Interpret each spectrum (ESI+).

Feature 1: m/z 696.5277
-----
228.2038/12
227.2005/74 "C14H27O2+"
200.1726/14
199.1693/100 "C12H23O2+"
172.1413/9
171.1380/75 "C10H19O2+"
95.0861/2
57.0707/4
-----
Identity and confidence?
[M+NH4]+ of C36H70O11; a weak lead is CCCCCCCCCCCC(=O)OCCOCCOCCOCCOCCOCCOCCOCCOC(=O)CCCCCCC or something close to it. Likely class: Fatty Acyls. A better scan would help confirm this. Confidence 0.54. Elutes at 18.5 min.
Chance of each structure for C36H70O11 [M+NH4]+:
CCCCCCCCCCCC(=O)OCCOCCOCCOCCOCCOCCOCCOCCOC(=O)CCCCCCC 54%
CCCCCCCCCCCC(=O)OCCOCCOCCOCCOCCOCCOCCOCCOC(=O)C(CC)CCCC 12%
something else 34%

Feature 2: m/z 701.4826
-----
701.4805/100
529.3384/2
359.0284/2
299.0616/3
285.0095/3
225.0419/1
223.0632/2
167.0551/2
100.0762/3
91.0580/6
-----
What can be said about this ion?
The ion is C36H70NaO11+. Another ion of the same compound would help confirm this. Elutes at 18.5 min.

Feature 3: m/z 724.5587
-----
228.2042/18
227.2007/99 "C14H27O2+"
200.1729/15
199.1695/100 "C12H23O2+"
95.0862/3
71.0863/2
57.0706/2
-----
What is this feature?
[M+NH4]+ of C38H74O11; probably CCCCCCCCCCCC(=O)OCCOCCOCCOCCOCCOCCOCCOCCOC(=O)CCCCCCCCC or a near isomer. Likely class: Glycerolipids. Confidence 0.72. Elutes at 18.5 min.
Chance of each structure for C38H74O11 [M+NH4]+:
CCCCCCCCCCCC(=O)OCCOCCOCCOCCOCCOCCOCCOCCOC(=O)CCCCCCCCC 72%
something else 28%

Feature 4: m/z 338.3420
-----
338.3416/100 "precursor"
142.1228/14 "C8H16NO+"
100.0762/68 "C5H10NO+"
97.1018/21 "C7H13+"
95.0861/17 "C7H11+"
83.0862/28 "C6H11+"
81.0705/14 "C6H9+"
74.0972/41 "C4H12N+"
69.0707/23 "C5H9+"
57.0708/17 "C4H9+"
-----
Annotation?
Ion C22H44NO+, likely [M+H]+ of C22H43NO; structure open. Likely class: Fatty Acyls. Confidence 0.83. Elutes at 18.5 min.

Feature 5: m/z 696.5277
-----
229.2066/2
228.2039/20
227.2006/100 "C14H27O2+"
200.1728/7
199.1694/39 "C12H23O2+"
172.1414/16
171.1380/100 "C10H19O2+"
57.0707/6 "C4H9+"
-----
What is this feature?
[M+NH4]+ of C36H70O11; a weak lead is CCCCCCCCCCCC(=O)OCCOCCOCCOCCOCCOCCOCCOCCOC(=O)CCCCCCC or something close to it. Likely class: Fatty Acyls. Confidence 0.59. Elutes at 18.5 min.
Chance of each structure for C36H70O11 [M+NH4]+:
CCCCCCCCCCCC(=O)OCCOCCOCCOCCOCCOCCOCCOCCOC(=O)CCCCCCC 59%
CCCCCCCCCCCC(=O)OCCOCCOCCOCCOCCOCCOCCOCCOC(=O)C(CC)CCCC 13%
something else 28%

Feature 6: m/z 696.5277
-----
228.2039/18
227.2006/95 "C14H27O2+"
200.1728/4
199.1694/25 "C12H23O2+"
172.1414/13
171.1381/100 "C10H19O2+"
57.0707/4 "C4H9+"
-----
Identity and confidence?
[M+NH4]+ of C36H70O11; a weak lead is CCCCCCCCCCCC(=O)OCCOCCOCCOCCOCCOCCOCCOCCOC(=O)CCCCCCC or something close to it. Likely class: Fatty Acyls. Confidence 0.59. Elutes at 18.5 min.
Chance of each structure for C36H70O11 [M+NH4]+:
CCCCCCCCCCCC(=O)OCCOCCOCCOCCOCCOCCOCCOCCOC(=O)CCCCCCC 59%
CCCCCCCCCCCC(=O)OCCOCCOCCOCCOCCOCCOCCOCCOC(=O)C(CC)CCCC 13%
something else 28%

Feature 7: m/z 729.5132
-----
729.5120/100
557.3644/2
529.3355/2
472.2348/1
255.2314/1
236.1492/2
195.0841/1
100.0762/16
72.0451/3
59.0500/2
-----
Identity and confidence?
The ion is C38H74NaO11+. Another ion of the same compound would help confirm this. Elutes at 18.6 min.

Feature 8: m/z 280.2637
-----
263.2368/36 "C18H31O+"
123.1171/37 "C9H15+"
121.1016/30 "C9H13+"
109.1016/71 "C8H13+"
97.1017/55 "C7H13+"
95.0861/100 "C7H11+"
83.0862/74 "C6H11+"
81.0706/84 "C6H9+"
69.0707/73 "C5H9+"
67.0550/40 "C5H7+"
-----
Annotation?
A weak lead: FA 18:2 amide, C18H33NO, [M+H]+. Confidence 0.55. Elutes at 18.6 min.

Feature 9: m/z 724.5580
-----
228.2040/16
227.2006/100 "C14H27O2+"
200.1727/13
199.1694/100 "C12H23O2+"
171.1380/2
95.0861/2
71.0863/2
-----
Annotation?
[M+NH4]+ of C38H74O11; probably CCCCCCCCCCCC(=O)OCCOCCOCCOCCOCCOCCOCCOCCOC(=O)CCCCCCCCC or a near isomer. Likely class: Glycerolipids. Confidence 0.72. Elutes at 18.6 min.
Chance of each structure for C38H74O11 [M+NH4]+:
CCCCCCCCCCCC(=O)OCCOCCOCCOCCOCCOCCOCCOCCOC(=O)CCCCCCCCC 72%
something else 28%

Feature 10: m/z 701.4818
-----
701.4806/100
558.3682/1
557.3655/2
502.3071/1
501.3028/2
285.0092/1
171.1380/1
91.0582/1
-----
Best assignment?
The ion is C36H70NaO11+. Another ion of the same compound would help confirm this. Elutes at 18.6 min.

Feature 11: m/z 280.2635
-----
263.2368/37 "C18H31O+"
242.2480/61 "C15H32NO+"
123.1172/38 "C9H15+"
109.1017/71 "C8H13+"
97.1018/57 "C7H13+"
95.0862/100 "C7H11+"
83.0862/72 "C6H11+"
81.0706/87 "C6H9+"
69.0707/72 "C5H9+"
67.0550/40 "C5H7+"
-----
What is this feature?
A weak lead: FA 18:2 amide, C18H33NO, [M+H]+. Confidence 0.55. Elutes at 18.6 min.

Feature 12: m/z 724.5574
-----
228.2041/20
227.2007/98 "C14H27O2+"
200.1728/17
199.1695/100 "C12H23O2+"
171.1381/2
95.0861/3
71.0863/3
57.0707/2
-----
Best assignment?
[M+NH4]+ of C38H74O11; probably CCCCCCCCCCCC(=O)OCCOCCOCCOCCOCCOCCOCCOCCOC(=O)CCCCCCCCC or a near isomer. Likely class: Glycerolipids. Confidence 0.72. Elutes at 18.6 min.
Chance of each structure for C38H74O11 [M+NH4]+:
CCCCCCCCCCCC(=O)OCCOCCOCCOCCOCCOCCOCCOCCOC(=O)CCCCCCCCC 72%
something else 28%

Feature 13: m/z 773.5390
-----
773.5379/100 "precursor"
629.4210/1
545.3303/3 "C26H50NaO10+"
109.1018/2 "C8H13+"
89.0604/3 "C4H9O2+"
85.1020/2 "C6H13+"
81.0708/1 "C6H9+"
71.0863/1 "C5H11+"
59.0501/9 "C3H7O+"
57.0708/2 "C4H9+"
-----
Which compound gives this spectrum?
Ion C40H78NaO12+, likely [M+Na]+ of C40H78O12; structure open. Another ion of the same compound would help confirm this. Confidence 0.89. Elutes at 18.6 min.

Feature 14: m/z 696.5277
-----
228.2039/15
227.2006/96 "C14H27O2+"
172.1413/11
171.1381/100 "C10H19O2+"
57.0707/4
-----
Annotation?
[M+NH4]+ of C36H70O11; a weak lead is CCCCCCCCCCCC(=O)OCCOCCOCCOCCOCCOCCOCCOCCOC(=O)CCCCCCC or something close to it. Likely class: Fatty Acyls. Confidence 0.58. Elutes at 18.6 min.
Chance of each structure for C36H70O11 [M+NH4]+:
CCCCCCCCCCCC(=O)OCCOCCOCCOCCOCCOCCOCCOCCOC(=O)CCCCCCC 58%
CCCCCCCCCCCC(=O)OCCOCCOCCOCCOCCOCCOCCOCCOC(=O)C(CC)CCCC 13%
something else 29%

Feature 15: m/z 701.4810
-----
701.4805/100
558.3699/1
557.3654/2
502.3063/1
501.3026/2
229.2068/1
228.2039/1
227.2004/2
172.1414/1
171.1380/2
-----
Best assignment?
Reads as siloxane background ion. A better scan would help confirm this. Confidence 0.93. Elutes at 18.6 min.

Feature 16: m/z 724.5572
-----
228.2040/17
227.2006/100 "C14H27O2+"
200.1728/15
199.1694/100 "C12H23O2+"
171.1381/3
95.0862/2
71.0863/2
57.0707/2
-----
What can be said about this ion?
[M+NH4]+ of C38H74O11; probably CCCCCCCCCCCC(=O)OCCOCCOCCOCCOCCOCCOCCOCCOC(=O)CCCCCCCCC or a near isomer. Likely class: Glycerolipids. Confidence 0.72. Elutes at 18.6 min.
Chance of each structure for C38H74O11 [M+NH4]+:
CCCCCCCCCCCC(=O)OCCOCCOCCOCCOCCOCCOCCOCCOC(=O)CCCCCCCCC 72%
something else 28%

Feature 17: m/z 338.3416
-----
338.3416/100 "precursor"
100.0762/69 "C5H10NO+"
97.1018/24 "C7H13+"
95.0862/19 "C7H11+"
83.0862/28 "C6H11+"
81.0705/15 "C6H9+"
74.0972/41 "C4H12N+"
71.0864/15 "C5H11+"
69.0707/26 "C5H9+"
57.0707/18 "C4H9+"
-----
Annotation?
Ion C22H44NO+, likely [M+H]+ of C22H43NO; structure open. Confidence 0.80. Elutes at 18.6 min.

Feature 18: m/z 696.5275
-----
229.2063/2
228.2038/19
227.2006/97 "C14H27O2+"
172.1413/14
171.1380/100 "C10H19O2+"
57.0707/5 "C4H9+"
-----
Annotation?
[M+NH4]+ of C36H70O11; a weak lead is CCCCCCCCCCCC(=O)OCCOCCOCCOCCOCCOCCOCCOCCOC(=O)CCCCCCC or something close to it. Likely class: Fatty Acyls. Confidence 0.58. Elutes at 18.7 min.
Chance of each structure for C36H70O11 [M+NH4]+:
CCCCCCCCCCCC(=O)OCCOCCOCCOCCOCCOCCOCCOCCOC(=O)CCCCCCC 58%
CCCCCCCCCCCC(=O)OCCOCCOCCOCCOCCOCCOCCOCCOC(=O)C(CC)CCCC 13%
something else 29%

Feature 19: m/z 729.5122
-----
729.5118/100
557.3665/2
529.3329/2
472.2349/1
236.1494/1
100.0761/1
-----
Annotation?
The ion is C38H74NaO11+. Another ion of the same compound would help confirm this. Elutes at 18.7 min.

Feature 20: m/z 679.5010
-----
495.2695/2
228.2041/15
227.2006/93 "C14H27O2+"
172.1413/13
171.1381/100 "C10H19O2+"
109.1017/2
57.0708/7 "C4H9+"
-----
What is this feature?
[M+H]+ of C36H70O11; probably CCCCCCCCCCCC(=O)OCCOCCOCCOCCOCCOCCOCCOCCOC(=O)CCCCCCC or a near isomer. Confidence 0.73. Elutes at 18.7 min.
Chance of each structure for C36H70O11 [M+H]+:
CCCCCCCCCCCC(=O)OCCOCCOCCOCCOCCOCCOCCOCCOC(=O)CCCCCCC 73%
something else 27%

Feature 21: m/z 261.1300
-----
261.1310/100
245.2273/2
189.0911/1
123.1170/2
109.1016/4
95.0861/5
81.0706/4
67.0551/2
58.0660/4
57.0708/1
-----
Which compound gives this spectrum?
Small ions: 123.1170 C9H15+, 109.1016 C8H13+, 95.0861 C7H11+, 81.0706 C6H9+, 67.0551 C5H7+, 57.0708 C4H9+. Elutes at 18.7 min.

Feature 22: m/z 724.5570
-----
228.2039/16
227.2006/100 "C14H27O2+"
200.1727/13
199.1694/100 "C12H23O2+"
95.0861/2
71.0863/2
-----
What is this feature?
[M+NH4]+ of C38H74O11; probably CCCCCCCCCCCC(=O)OCCOCCOCCOCCOCCOCCOCCOCCOC(=O)CCCCCCCCC or a near isomer. Likely class: Glycerolipids. Confidence 0.72. Elutes at 18.7 min.
Chance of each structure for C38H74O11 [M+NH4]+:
CCCCCCCCCCCC(=O)OCCOCCOCCOCCOCCOCCOCCOCCOC(=O)CCCCCCCCC 72%
something else 28%

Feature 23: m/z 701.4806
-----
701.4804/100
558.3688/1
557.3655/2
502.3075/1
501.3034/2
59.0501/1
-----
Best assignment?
Best ion formula, uncertain: C36H70NaO11+. Another ion of the same compound would help confirm this. Elutes at 18.7 min.

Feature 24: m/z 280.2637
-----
263.2368/34 "C18H31O+"
123.1171/33 "C9H15+"
121.1015/28 "C9H13+"
109.1016/70 "C8H13+"
97.1017/53 "C7H13+"
95.0861/100 "C7H11+"
83.0862/67 "C6H11+"
81.0705/82 "C6H9+"
69.0707/71 "C5H9+"
67.0550/37 "C5H7+"
-----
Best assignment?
A weak lead: FA 18:2 amide, C18H33NO, [M+H]+. Confidence 0.55. Elutes at 18.7 min.

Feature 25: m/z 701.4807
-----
701.4809/100 "precursor"
558.3712/1
557.3660/2 "C28H54NaO9+"
502.3064/1
501.3030/3 "C24H46NaO9+"
59.0500/1 "C3H7O+"
-----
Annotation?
[M+Na]+ of C36H70O11; a weak lead is CCCCCCCCCCCC(=O)OCCOCCOCCOCCOCCOCCOCCOCCOC(=O)CCCCCCC or something close to it. Likely class: Fatty Acyls. Another ion of the same compound would help confirm this. Confidence 0.53. Elutes at 18.7 min.

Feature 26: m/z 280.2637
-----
263.2369/32 "C18H31O+"
123.1172/35 "C9H15+"
121.1016/28 "C9H13+"
109.1016/71 "C8H13+"
97.1018/52 "C7H13+"
95.0861/100 "C7H11+"
83.0862/72 "C6H11+"
81.0706/85 "C6H9+"
69.0707/76 "C5H9+"
67.0550/40 "C5H7+"
-----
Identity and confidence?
A weak lead: FA 18:2 amide, C18H33NO, [M+H]+. Confidence 0.55. Elutes at 18.7 min.

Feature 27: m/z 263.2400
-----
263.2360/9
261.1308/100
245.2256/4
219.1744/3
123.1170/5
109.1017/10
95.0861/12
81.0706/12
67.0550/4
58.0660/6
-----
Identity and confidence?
Small ions: 58.0660 C3H8N+. Elutes at 18.7 min.

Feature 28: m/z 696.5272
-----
228.2038/15
227.2005/98 "C14H27O2+"
172.1413/11
171.1380/100 "C10H19O2+"
57.0707/4 "C4H9+"
-----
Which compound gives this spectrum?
[M+NH4]+ of C36H70O11; a weak lead is CCCCCCCCCCCC(=O)OCCOCCOCCOCCOCCOCCOCCOCCOC(=O)CCCCCCC or something close to it. Likely class: Fatty Acyls. Confidence 0.58. Elutes at 18.7 min.
Chance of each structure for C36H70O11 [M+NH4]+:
CCCCCCCCCCCC(=O)OCCOCCOCCOCCOCCOCCOCCOCCOC(=O)CCCCCCC 58%
CCCCCCCCCCCC(=O)OCCOCCOCCOCCOCCOCCOCCOCCOC(=O)C(CC)CCCC 13%
something else 29%

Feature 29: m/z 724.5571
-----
228.2039/17
227.2006/100 "C14H27O2+"
200.1727/15
199.1694/100 "C12H23O2+"
95.0860/2
71.0863/3
-----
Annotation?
[M+NH4]+ of C38H74O11; probably CCCCCCCCCCCC(=O)OCCOCCOCCOCCOCCOCCOCCOCCOC(=O)CCCCCCCCC or a near isomer. Likely class: Glycerolipids. Confidence 0.72. Elutes at 18.7 min.
Chance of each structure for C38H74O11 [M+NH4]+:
CCCCCCCCCCCC(=O)OCCOCCOCCOCCOCCOCCOCCOCCOC(=O)CCCCCCCCC 72%
something else 28%

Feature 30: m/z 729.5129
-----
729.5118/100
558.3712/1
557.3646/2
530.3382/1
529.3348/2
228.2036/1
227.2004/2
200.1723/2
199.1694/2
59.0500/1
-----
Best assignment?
The ion is C38H74NaO11+. Another ion of the same compound would help confirm this. Elutes at 18.7 min.

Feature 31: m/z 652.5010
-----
227.2006/10 "C14H27O2+"
200.1728/14
199.1694/100 "C12H23O2+"
171.1380/11 "C10H19O2+"
-----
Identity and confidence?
Ion C34H70NO10+, likely [M+NH4]+ of C34H66O10; structure open. Likely class: Fatty Acyls. A better scan would help confirm this. Confidence 0.89. Elutes at 18.7 min.
Chance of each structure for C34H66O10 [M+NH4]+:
CCCCCCCCCCCC(=O)OCCOCCOCCOCCOCCOCCOCCOC(=O)CCCCCCC 43%
CCCCCCCCCCCC(=O)OCCOCCOCCOCCOCCOCCOCCOC(=O)C(CC)CCCC 17%
something else 40%

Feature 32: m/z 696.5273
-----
228.2039/16
227.2006/96 "C14H27O2+"
172.1413/12
171.1381/100 "C10H19O2+"
57.0707/4 "C4H9+"
-----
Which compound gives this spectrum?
[M+NH4]+ of C36H70O11; a weak lead is CCCCCCCCCCCC(=O)OCCOCCOCCOCCOCCOCCOCCOCCOC(=O)CCCCCCC or something close to it. Likely class: Fatty Acyls. Confidence 0.58. Elutes at 18.8 min.
Chance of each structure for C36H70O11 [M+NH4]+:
CCCCCCCCCCCC(=O)OCCOCCOCCOCCOCCOCCOCCOCCOC(=O)CCCCCCC 58%
CCCCCCCCCCCC(=O)OCCOCCOCCOCCOCCOCCOCCOCCOC(=O)C(CC)CCCC 13%
something else 29%

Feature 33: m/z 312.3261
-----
312.3260/100 "precursor"
116.1073/2 "C6H14NO+"
102.0919/6 "C5H12NO+"
88.0763/10 "C4H10NO+"
85.1019/1 "C6H13+"
83.0862/1 "C6H11+"
74.0608/2 "C3H8NO+"
71.0864/3 "C5H11+"
69.0707/1 "C5H9+"
57.0708/3 "C4H9+"
-----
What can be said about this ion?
[M+H]+ of C20H41NO; a weak lead is Icosanamide, CCCCCCCCCCCCCCCCCCCC(N)=O or something close to it. Likely class: Fatty Acyls. Confidence 0.53. Elutes at 18.8 min.
Chance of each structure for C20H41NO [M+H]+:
Icosanamide, CCCCCCCCCCCCCCCCCCCC(N)=O 35%
something else 65%

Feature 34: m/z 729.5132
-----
729.5119/100 "precursor"
558.3701/1
557.3678/2 "C28H54NaO9+"
530.3412/1
529.3350/2 "C26H50NaO9+"
236.1489/1
199.1697/1 "C12H23O2+"
100.0764/1
59.0499/1 "C3H7O+"
-----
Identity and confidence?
[M+Na]+ of C38H74O11; a weak lead is CCCCCCCCCCCC(=O)OCCOCCOCCOCCOCCOCCOCCOCCOC(=O)CCCCCCCCC or something close to it. Likely class: Glycerolipids. Another ion of the same compound would help confirm this. Confidence 0.66. Elutes at 18.8 min.

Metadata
Organism: Theonella swinhoei
MS platform: Q Exactive
Sample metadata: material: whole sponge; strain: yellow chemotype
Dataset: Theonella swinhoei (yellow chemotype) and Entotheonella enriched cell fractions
